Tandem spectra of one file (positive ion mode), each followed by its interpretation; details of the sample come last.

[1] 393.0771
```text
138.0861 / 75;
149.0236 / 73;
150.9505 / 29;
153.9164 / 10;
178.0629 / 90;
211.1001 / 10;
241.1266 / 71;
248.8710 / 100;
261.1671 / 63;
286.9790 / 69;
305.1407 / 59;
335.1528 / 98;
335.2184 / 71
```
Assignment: Ion formula probably C20H14ClN4O3+. This scan alone may not settle the call. RT = 204 s

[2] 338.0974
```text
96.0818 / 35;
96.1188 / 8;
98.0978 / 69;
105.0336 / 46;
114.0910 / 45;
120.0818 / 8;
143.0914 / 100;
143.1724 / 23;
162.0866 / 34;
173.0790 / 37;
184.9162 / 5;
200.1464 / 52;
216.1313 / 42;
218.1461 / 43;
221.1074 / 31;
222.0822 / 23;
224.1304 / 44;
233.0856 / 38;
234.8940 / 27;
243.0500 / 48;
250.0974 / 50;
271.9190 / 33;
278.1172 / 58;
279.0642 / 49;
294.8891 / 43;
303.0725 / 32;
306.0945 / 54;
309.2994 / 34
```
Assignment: By mass alone: 98.0978 C6H12N+, 96.0818 C6H10N+. RT = 245 s

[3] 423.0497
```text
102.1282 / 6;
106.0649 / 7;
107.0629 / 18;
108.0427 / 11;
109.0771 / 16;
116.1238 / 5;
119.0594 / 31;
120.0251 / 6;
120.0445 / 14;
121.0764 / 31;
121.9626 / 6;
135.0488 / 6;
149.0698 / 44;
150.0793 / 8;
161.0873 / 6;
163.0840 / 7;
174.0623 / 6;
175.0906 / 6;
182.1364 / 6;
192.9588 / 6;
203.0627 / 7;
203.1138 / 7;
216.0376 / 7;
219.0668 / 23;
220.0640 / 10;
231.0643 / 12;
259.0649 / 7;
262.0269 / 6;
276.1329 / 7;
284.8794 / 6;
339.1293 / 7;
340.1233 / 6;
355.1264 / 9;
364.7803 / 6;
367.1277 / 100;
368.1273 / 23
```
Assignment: By mass alone: 109.0771 C6H9N2+, 102.1282 C6H16N+. RT = 257 s

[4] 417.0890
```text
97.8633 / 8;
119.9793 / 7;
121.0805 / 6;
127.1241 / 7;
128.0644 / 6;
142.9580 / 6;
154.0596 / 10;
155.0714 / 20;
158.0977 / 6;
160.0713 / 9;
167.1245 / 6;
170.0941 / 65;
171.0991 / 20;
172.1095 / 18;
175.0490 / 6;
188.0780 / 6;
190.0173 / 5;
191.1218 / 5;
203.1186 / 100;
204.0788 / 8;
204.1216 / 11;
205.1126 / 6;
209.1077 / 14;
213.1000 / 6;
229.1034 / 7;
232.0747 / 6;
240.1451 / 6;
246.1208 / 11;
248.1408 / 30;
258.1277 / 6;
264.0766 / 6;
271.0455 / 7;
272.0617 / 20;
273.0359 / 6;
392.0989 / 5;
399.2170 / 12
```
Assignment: By mass alone: 127.1241 C7H15N2+. RT = 237 s

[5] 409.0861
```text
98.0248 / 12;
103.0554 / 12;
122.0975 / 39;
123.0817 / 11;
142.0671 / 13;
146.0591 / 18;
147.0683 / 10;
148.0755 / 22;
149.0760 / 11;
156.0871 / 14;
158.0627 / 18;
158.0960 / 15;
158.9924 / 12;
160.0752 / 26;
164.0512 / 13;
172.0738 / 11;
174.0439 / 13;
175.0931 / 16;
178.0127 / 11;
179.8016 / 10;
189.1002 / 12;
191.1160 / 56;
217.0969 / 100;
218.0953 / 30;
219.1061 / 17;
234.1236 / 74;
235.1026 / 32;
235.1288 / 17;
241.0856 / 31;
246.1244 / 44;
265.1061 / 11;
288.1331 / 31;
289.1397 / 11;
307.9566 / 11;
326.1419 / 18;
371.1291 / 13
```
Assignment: By mass alone: 122.0975 C8H12N+, 98.0248 C4H4NO2+. RT = 253 s

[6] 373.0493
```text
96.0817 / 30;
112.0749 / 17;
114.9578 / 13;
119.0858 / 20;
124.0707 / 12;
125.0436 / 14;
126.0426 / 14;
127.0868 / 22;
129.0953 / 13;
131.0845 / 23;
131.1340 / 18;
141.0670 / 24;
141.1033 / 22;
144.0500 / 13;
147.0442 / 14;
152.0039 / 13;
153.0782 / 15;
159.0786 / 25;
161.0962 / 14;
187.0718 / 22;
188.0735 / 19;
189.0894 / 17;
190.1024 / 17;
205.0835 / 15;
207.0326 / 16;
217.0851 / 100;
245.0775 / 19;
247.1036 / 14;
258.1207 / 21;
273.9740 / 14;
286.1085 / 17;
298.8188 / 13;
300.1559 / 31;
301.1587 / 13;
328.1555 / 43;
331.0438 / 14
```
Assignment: By mass alone: 96.0817 C6H10N+. RT = 251 s

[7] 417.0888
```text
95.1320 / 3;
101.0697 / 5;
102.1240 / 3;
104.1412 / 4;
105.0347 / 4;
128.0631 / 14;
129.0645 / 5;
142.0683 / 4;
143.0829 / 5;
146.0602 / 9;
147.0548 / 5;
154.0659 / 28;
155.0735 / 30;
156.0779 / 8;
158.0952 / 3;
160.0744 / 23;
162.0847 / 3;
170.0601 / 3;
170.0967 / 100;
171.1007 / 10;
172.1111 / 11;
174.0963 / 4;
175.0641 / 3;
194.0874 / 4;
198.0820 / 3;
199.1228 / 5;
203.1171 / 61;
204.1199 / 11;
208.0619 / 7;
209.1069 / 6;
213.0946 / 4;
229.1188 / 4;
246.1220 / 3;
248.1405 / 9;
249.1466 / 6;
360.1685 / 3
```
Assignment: Candidate ion formulas, none certain: C18H22N2NaO4S2+ (score 0.18, explains 100%). RT = 239 s

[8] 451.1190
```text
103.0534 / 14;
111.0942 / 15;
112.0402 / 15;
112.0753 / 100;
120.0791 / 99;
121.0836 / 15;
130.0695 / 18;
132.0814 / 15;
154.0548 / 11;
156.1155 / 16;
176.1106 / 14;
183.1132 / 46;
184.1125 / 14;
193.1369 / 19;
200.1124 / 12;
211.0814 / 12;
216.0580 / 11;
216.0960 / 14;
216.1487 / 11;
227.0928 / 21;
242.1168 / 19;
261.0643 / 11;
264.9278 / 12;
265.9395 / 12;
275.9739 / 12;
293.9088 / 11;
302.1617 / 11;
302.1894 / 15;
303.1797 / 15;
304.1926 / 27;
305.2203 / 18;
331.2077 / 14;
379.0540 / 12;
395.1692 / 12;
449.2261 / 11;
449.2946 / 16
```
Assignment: By mass alone: 112.0402 C5H6NO2+. RT = 247 s

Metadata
Instrument: maXis
Method: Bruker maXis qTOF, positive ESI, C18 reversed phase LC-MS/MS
Run type: standard
Material: natural product library compound MLS001140379
Project: NIH Natural Products Library
MassIVE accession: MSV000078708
